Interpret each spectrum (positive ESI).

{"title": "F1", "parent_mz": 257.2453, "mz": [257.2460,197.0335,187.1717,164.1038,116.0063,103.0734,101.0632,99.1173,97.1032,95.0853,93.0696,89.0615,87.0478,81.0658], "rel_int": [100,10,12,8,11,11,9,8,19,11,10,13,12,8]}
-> Composition C16H33O2+; not identified further. A better scan would help confirm this. Retention 10.4 min.

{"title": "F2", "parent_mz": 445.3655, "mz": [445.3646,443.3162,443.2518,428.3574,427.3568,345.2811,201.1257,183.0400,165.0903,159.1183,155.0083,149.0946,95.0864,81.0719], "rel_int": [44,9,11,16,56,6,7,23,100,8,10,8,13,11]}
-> Likely formula C29H48O3 ([M+H]+, ion C29H49O3+). Likely class: Prenol lipids. Confidence 0.75. Retention 10.4 min.
Peak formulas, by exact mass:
- 95.0864 C7H11+
- 149.0946 C10H13O+
- 165.0903 C10H13O2+
- 201.1257 C14H17O+
- 427.3568 C29H47O2+ (loss of H2O)
- 445.3646 C29H49O3+ precursor

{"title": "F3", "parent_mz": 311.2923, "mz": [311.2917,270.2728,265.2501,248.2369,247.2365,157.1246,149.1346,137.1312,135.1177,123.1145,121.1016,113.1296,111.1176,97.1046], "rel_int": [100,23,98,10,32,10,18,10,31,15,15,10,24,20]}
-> Composition C20H39O2+; not identified further. A better scan would help confirm this. Confidence 0.96. Retention 10.4 min.
Peak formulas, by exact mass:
- 111.1176 C8H15+
- 121.1016 C9H13+ (loss of C11H26O2)
- 135.1177 C10H15+ (loss of C10H24O2)
- 137.1312 C10H17+ (loss of C10H22O2)
- 265.2501 C18H33O+ (loss of C2H6O)
- 311.2917 C20H39O2+ precursor

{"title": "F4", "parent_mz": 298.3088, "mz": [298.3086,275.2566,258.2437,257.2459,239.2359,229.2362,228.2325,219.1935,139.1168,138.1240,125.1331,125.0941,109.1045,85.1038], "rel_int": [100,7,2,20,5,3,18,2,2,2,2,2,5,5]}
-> Best ion formula, uncertain: C19H40NO+. Retention 10.4 min.

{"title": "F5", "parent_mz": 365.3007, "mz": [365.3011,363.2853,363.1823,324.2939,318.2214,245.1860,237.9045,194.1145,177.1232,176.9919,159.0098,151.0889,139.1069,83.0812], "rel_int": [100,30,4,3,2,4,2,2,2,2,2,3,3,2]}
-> Best ion formula, uncertain: C23H41O3+. A better scan would help confirm this. Retention 10.4 min.

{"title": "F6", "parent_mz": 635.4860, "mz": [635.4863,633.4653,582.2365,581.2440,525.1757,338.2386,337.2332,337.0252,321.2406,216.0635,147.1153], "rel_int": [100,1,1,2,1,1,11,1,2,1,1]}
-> Best ion formula, uncertain: C36H68NaO7+. Retention 10.4 min.

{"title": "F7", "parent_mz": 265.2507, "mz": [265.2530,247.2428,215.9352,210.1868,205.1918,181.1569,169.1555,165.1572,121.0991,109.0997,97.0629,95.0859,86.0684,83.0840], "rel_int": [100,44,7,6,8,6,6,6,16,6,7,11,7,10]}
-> Likely formula C18H32O ([M+H]+, ion C18H33O+). Retention 10.4 min.

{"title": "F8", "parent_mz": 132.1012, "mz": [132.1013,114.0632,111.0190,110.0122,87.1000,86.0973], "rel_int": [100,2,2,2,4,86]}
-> Tentatively Leucine, CC(C)CC(N)C(=O)O or a related isomer (C6H13NO2, [M+H]+). Confidence 0.60. Retention 10.5 min.
Candidates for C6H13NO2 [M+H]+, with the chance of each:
- Leucine, CC(C)CC(N)C(=O)O (0.60)
- Isoleucine, CCC(C)C(N)C(=O)O (0.09)
- something else (0.31)
Peak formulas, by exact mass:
- 86.0973 C5H12N+ (loss of CH2O2)
- 132.1013 C6H14NO2+ precursor

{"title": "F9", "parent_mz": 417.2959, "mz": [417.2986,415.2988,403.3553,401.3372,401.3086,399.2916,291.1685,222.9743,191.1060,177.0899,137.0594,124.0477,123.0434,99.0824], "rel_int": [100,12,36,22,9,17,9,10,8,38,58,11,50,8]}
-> No confident formula. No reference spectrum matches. Retention 10.5 min.

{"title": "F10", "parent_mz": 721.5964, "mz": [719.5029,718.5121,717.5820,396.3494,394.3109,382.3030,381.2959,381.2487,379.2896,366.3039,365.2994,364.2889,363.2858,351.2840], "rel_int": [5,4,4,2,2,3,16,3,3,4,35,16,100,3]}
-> Best ion formula, uncertain: C44H81O7+. A better scan would help confirm this. Confidence 0.81. Retention 10.5 min.
Peak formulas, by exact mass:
- 363.2858 C23H39O3+
- 381.2959 C23H41O4+

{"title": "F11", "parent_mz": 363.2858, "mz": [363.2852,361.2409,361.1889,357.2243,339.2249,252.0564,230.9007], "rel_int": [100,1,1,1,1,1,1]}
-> Best ion formula, uncertain: C21H40NaO3+. This ion alone may not settle the call. Retention 10.6 min.

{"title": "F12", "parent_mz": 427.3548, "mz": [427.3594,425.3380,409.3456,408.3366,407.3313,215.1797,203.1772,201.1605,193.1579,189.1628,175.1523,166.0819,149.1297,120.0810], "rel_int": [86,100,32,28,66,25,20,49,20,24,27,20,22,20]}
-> Precursor loses H2O to 409.3456. Small ions: 120.0810 C8H10N+. Possible markers: 120.0810 (phenylalanine immonium). No confident formula. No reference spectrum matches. Retention 10.6 min.

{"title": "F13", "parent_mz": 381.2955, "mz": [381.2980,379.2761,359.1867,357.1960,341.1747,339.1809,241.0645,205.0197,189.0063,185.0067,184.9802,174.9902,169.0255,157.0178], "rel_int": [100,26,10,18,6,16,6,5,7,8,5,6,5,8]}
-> Best ion formula, uncertain: C21H42NaO4+. A better scan would help confirm this. Retention 10.6 min.

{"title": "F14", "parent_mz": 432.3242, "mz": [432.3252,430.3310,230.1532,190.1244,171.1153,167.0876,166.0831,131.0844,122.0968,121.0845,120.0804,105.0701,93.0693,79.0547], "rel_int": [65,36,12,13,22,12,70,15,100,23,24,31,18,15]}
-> Best ion formula, uncertain: C30H42NO+. Confidence 0.60. Retention 10.6 min.
Peak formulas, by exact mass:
- 79.0547 C6H7+
- 93.0693 C7H9+
- 105.0701 C8H9+
- 120.0804 C8H10N+
- 122.0968 C8H12N+
- 131.0844 C10H11+
- 171.1153 C13H15+
- 230.1532 C15H20NO+
- 432.3252 C30H42NO+ precursor

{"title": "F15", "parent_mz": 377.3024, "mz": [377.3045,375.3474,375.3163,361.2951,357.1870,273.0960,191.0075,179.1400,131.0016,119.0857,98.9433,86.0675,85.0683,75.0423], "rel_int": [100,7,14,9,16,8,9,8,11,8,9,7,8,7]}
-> Best ion formula, uncertain: C24H41O3+. A better scan would help confirm this. Retention 10.6 min.

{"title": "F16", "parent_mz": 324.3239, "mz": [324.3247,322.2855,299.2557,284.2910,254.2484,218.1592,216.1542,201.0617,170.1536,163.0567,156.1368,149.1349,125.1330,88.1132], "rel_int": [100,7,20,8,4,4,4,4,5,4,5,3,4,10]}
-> Best ion formula, uncertain: C21H42NO+. A better scan would help confirm this. Retention 10.6 min.

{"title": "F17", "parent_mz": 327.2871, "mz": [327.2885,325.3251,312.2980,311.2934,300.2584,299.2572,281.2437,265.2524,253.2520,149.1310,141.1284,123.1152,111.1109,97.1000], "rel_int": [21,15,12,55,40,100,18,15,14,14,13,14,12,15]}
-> Best ion formula, uncertain: C20H39O3+. Confidence 0.78. Retention 10.7 min.
Peak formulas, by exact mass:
- 97.1000 C7H13+
- 123.1152 C9H15+
- 149.1310 C11H17+ (loss of C9H22O3)
- 253.2520 C17H33O+ (loss of C3H6O2)
- 265.2524 C18H33O+ (loss of C2H6O2)
- 299.2572 C18H35O3+ (loss of C2H4)
- 327.2885 C20H39O3+ precursor

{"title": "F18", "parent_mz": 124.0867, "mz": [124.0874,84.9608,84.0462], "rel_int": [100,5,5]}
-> Composition C6H10N3+; not identified further. A better scan would help confirm this. Retention 10.7 min.

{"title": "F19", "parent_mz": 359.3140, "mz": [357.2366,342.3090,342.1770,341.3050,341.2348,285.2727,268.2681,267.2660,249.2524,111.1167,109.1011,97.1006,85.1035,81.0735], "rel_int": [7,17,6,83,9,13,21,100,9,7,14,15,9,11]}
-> Tentatively the lipid MG 18:0 (C21H42O4, [M+H]+). Confidence 0.65. Retention 10.7 min.
Peak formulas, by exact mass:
- 97.1006 C7H13+
- 109.1011 C8H13+
- 111.1167 C8H15+
- 267.2660 C18H35O+ (loss of C3H8O3)
- 341.3050 C21H41O3+ (loss of H2O)

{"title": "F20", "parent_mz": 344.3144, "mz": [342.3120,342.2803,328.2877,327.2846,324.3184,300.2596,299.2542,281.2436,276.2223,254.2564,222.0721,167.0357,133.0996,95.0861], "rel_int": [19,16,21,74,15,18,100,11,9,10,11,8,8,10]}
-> Composition C20H42NO3+; not identified further. A better scan would help confirm this. Much of the strong signal is not assigned to this ion. Retention 10.7 min.

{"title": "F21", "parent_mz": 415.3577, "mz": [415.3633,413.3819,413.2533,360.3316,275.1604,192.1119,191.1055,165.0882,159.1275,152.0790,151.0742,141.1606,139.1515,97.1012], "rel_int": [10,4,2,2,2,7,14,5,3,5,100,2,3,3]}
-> Best ion formula, uncertain: C28H47O2+. A better scan would help confirm this. Confidence 0.88. Retention 10.8 min.
Candidates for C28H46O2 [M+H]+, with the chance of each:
- CC(C)=CCCC(C)CCCC(C)CCCC1(C)CCc2cc(O)c(C)c(C)c2O1 (0.11)
- CC(=CCCC(C)CCCC1(C)CCc2cc(O)c(C)c(C)c2O1)CCCC(C)C (0.10)
- CC(=CCCC1(C)CCc2cc(O)c(C)c(C)c2O1)CCCC(C)CCCC(C)C (0.10)
- CC(=CCCC(C)CCCC1(C)CCc2c(C)c(O)cc(C)c2O1)CCCC(C)C (0.07)
- CC(C)=CCCC(C)CCCC(C)CCCC1(C)CCc2c(C)c(O)cc(C)c2O1 (0.06)
- something else (0.56)
Peak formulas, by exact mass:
- 151.0742 C9H11O2+
- 191.1055 C12H15O2+

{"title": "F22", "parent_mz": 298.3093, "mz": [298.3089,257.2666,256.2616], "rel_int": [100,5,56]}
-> Likely formula C19H39NO ([M+H]+, ion C19H40NO+). A better scan would help confirm this. Confidence 0.92. Retention 10.8 min.
Candidates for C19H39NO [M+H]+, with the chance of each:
- Palmitoylisopropylamide, CCCCCCCCCCCCCCCC(=O)NC(C)C (0.30)
- Hexadecanoic acid propylamide, CCCCCCCCCCCCCCCC(=O)NCCC (0.03)
- something else (0.67)
Peak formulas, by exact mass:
- 256.2616 C16H34NO+ (loss of C3H6)
- 298.3089 C19H40NO+ precursor

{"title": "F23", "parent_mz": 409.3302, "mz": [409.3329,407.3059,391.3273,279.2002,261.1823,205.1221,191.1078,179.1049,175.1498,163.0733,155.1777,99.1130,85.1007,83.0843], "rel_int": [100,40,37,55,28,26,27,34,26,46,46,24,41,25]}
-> Best ion formula, uncertain: C25H45O4+. A better scan would help confirm this. Retention 10.8 min.

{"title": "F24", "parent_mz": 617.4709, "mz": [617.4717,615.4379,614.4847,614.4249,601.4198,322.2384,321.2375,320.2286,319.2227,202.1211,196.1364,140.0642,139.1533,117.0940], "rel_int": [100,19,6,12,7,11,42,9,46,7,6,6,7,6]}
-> Best ion formula, uncertain: C36H66NaO6+. A better scan would help confirm this. Retention 10.9 min.

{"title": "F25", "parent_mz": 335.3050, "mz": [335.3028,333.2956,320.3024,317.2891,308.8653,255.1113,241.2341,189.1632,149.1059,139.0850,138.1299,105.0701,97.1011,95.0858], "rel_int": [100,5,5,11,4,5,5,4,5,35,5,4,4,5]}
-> Best ion formula, uncertain: C21H39N2O+. A better scan would help confirm this. Retention 10.9 min.

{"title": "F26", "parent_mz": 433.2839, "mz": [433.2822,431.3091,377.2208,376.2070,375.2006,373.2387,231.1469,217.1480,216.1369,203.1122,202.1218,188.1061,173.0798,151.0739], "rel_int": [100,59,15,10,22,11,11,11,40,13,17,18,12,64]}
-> Best ion formula, uncertain: C28H37N2O2+. Confidence 0.65. Retention 10.9 min.
Candidates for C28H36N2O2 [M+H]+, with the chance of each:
- CCOc1ccc2c(c1)C(C)=CC(C)(C)N2c1cc(OCC)cc2c1NC(C)(C)C=C2C (0.38)
- something else (0.62)
Peak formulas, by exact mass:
- 151.0739 C9H11O2+
- 188.1061 C12H14NO+
- 202.1218 C13H16NO+
- 216.1369 C14H18NO+
- 231.1469 C14H19N2O+
- 377.2208 C24H29N2O2+ (loss of C4H8)
- 433.2822 C28H37N2O2+ precursor

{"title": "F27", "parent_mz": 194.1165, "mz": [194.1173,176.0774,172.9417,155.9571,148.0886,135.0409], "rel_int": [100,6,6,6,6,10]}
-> Best ion formula, uncertain: C11H16NO2+. Retention 10.9 min.

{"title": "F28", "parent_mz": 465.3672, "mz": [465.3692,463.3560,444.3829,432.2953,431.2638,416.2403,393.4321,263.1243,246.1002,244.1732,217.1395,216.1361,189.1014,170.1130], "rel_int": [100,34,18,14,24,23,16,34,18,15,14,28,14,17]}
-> Best ion formula, uncertain: C30H50NaO2+. This ion alone may not settle the call. Retention 11.0 min.

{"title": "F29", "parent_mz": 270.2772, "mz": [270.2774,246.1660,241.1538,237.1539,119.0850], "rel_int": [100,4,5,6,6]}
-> Best ion formula, uncertain: C17H36NO+. A better scan would help confirm this. Retention 11.0 min.

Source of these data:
Species: Mus musculus
Mass spectrometer: maXis
Study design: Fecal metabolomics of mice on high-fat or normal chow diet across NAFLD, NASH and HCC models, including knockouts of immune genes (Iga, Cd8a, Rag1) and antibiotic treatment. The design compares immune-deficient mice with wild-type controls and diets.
Extract: ethanol-water (9:1)
Material: feces
Strain: C57Bl/6
Time: 2 months
Treatment: normal chow diet
Antibiotics: none
Method: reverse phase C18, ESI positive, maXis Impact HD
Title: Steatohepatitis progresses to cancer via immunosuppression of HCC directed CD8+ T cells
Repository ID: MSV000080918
